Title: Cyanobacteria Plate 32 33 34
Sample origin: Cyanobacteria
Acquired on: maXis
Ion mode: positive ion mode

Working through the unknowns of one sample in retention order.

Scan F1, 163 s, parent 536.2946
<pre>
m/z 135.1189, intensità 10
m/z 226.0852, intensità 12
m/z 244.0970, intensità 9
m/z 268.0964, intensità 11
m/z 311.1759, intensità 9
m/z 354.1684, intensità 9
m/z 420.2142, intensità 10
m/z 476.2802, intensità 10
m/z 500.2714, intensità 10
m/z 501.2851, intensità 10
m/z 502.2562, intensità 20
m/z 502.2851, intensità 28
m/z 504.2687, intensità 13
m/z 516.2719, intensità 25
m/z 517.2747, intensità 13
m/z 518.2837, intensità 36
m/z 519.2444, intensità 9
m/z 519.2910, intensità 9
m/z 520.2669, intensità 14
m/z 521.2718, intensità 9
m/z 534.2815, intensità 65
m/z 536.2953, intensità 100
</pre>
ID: Precursor loses H2O to 518.2837, CH4O to 504.2687, 2 H2O to 500.2714. No confident formula. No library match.

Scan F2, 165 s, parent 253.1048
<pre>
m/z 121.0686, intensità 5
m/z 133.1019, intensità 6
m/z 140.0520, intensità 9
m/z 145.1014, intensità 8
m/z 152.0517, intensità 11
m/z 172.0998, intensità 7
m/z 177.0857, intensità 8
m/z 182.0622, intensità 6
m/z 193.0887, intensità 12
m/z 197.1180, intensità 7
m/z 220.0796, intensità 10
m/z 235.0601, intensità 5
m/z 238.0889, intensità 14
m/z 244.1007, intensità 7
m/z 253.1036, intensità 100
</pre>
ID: Best ion formula, uncertain: C11H18NaO5+. A better scan would help confirm this.

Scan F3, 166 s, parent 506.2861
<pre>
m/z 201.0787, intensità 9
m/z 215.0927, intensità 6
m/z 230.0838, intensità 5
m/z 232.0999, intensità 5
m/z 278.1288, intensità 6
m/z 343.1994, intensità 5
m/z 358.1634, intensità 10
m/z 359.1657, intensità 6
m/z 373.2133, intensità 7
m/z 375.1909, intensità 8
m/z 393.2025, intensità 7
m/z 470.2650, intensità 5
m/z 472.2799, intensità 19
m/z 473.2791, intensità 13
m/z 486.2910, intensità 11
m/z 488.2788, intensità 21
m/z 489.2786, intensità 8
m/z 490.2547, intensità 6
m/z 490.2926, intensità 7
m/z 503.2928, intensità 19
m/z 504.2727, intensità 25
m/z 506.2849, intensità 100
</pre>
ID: Precursor loses 2 H2O to 470.2650. No confident formula. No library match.

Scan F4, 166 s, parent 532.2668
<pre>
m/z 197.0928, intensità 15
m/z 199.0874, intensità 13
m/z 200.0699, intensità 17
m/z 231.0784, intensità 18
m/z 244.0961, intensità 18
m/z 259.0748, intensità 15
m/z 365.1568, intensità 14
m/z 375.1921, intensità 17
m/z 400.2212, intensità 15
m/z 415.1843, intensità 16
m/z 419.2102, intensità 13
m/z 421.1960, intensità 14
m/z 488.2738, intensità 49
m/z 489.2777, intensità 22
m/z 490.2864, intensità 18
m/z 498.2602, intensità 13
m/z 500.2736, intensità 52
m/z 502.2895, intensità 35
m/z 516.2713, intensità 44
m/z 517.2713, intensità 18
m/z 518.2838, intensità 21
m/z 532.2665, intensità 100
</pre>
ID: Precursor loses CO2 to 488.2738. Formula candidates: C25H43NO9P+ 0.15. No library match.

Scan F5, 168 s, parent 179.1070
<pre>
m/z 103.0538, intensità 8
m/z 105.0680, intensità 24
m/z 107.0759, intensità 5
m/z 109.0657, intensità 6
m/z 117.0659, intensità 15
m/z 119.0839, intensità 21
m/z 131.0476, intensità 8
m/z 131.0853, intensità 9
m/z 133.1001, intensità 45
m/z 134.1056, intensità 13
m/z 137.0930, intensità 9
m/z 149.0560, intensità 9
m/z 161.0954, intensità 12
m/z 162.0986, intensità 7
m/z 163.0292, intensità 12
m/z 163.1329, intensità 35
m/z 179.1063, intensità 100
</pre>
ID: C11H15O2+; most likely C11H14O2 as [M+H]+. No structure assigned.

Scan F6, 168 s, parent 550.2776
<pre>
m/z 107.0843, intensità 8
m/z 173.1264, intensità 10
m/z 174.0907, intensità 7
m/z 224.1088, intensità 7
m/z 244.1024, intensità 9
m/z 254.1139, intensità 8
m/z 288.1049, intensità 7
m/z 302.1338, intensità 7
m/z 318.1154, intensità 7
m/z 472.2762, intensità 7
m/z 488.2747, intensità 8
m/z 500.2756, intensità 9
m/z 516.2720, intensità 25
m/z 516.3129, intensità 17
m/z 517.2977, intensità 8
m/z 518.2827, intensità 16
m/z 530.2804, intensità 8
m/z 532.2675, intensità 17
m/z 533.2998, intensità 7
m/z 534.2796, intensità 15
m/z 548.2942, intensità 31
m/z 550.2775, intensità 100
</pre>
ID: Precursor loses H2O to 532.2675. No confident formula. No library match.

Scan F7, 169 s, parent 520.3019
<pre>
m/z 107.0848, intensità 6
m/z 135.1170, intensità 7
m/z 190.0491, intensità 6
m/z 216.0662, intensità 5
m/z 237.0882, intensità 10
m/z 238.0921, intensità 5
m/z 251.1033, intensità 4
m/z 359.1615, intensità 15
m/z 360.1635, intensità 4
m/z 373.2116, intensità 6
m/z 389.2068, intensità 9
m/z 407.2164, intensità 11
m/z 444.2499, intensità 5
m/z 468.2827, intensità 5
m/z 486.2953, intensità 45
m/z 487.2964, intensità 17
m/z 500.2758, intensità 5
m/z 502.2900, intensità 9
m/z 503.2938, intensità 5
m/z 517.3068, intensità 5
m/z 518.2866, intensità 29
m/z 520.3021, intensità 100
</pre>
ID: Precursor loses H2O to 502.2900. Low-mass fragments fit 135.1170 C10H15+, 107.0848 C8H11+. No confident formula. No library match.

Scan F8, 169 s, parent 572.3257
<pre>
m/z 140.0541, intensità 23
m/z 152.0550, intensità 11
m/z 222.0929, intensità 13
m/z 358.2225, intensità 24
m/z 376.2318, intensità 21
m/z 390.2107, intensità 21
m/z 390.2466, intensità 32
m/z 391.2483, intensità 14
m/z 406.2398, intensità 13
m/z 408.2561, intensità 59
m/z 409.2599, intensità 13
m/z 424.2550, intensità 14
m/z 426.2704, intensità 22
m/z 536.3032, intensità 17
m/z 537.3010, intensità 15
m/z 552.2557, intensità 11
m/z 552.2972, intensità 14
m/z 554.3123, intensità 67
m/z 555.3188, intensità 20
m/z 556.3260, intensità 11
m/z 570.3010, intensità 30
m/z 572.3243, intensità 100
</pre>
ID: Precursor loses H2O to 554.3123, 2 H2O to 536.3032. No confident formula. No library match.
